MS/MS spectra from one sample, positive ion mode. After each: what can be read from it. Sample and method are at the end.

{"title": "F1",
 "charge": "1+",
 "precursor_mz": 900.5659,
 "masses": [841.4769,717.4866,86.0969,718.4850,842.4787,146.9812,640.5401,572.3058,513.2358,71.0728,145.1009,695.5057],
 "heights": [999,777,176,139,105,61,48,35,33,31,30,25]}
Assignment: Probably PC 44:12, C52H80NO8P, as [M+Na]+. Estimated probability 0.82. Elutes at 5.8 min.
Peaks:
- 841.4769 = C49H71NaO8P+ (loss of C3H9N)
- 146.9812 = C2H5NaO4P+
- 86.0969 = C5H12N+

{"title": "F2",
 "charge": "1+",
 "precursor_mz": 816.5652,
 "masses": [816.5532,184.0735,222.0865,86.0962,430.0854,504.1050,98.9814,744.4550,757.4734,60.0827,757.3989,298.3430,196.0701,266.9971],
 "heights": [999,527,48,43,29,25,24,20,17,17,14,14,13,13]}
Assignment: Tentative composition C47H79NO8P+. A better scan would help confirm this. Estimated probability 0.71. Elutes at 5.8 min.
Peaks:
- 816.5532 = C47H79NO8P+ (precursor)
- 184.0735 = C5H15NO4P+
- 86.0962 = C5H12N+

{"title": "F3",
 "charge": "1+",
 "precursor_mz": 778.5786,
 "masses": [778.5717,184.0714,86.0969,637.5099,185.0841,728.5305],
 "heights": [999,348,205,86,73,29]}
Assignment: Tentative composition C45H81NO7P+. Estimated probability 0.81. Elutes at 6.2 min.
Peaks:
- 778.5717 = C45H81NO7P+ (precursor)
- 185.0841 = C12H11NO+•
- 86.0969 = C5H12N+

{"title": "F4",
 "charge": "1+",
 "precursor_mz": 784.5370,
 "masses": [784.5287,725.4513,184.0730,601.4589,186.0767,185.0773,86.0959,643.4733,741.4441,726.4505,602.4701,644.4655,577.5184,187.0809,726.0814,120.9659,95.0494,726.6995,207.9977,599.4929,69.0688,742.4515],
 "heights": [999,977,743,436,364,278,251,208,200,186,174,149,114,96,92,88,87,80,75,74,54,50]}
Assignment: Tentative composition C44H76NNaO7P+. Estimated probability 0.57. Elutes at 5.9 min.
Peaks:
- 784.5287 = C44H76NNaO7P+ (precursor)
- 726.4505 = C40H66NNaO7P+ (loss of C4H10)
- 725.4513 = C41H67NaO7P+ (loss of C3H9N)
- 207.9977 = C3H8NNaO6P+
- 186.0767 = C8H12NO4+
- 95.0494 = C6H7O+
- 86.0959 = C5H12N+
- 69.0688 = C5H9+

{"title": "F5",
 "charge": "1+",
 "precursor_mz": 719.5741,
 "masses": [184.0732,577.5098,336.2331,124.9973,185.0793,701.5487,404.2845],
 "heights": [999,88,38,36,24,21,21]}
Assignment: Ion C39H80N2O7P+, likely [M+H]+ of C39H79N2O7P; structure open. Estimated probability 0.90. Elutes at 6.1 min.
Peaks:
- 184.0732 = C5H15NO4P+

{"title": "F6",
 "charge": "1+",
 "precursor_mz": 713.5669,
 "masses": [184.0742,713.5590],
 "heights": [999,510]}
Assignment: Ion C40H78N2O6P+, likely [M+H]+ of C40H77N2O6P; structure open. Estimated probability 0.81. Elutes at 6.0 min.

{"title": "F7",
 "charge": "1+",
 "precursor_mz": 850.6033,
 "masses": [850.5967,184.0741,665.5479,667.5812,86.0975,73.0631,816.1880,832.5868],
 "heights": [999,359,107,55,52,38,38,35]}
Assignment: Tentatively the lipid PC 40:6;O (C48H84NO9P, [M+H]+). Estimated probability 0.69. Elutes at 6.1 min.
Peaks:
- 850.5967 = C48H85NO9P+ (precursor)
- 832.5868 = C48H83NO8P+ (loss of H2O)
- 184.0741 = C5H15NO4P+

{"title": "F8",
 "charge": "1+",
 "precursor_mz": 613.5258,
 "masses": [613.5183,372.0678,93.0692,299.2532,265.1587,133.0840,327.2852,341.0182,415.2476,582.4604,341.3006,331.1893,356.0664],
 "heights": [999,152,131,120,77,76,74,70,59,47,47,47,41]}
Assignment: Tentative composition C40H69O4+. A better scan would help confirm this. Elutes at 5.8 min.

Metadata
Acquired on: 6560 Q-TOF LC/MS
Study design: Untargeted LC-HRMS lipidomics platform applied to zebrafish liver tissue.
Run type: pooled QC
Dataset: Lipidomics of zebrafish liver tissues
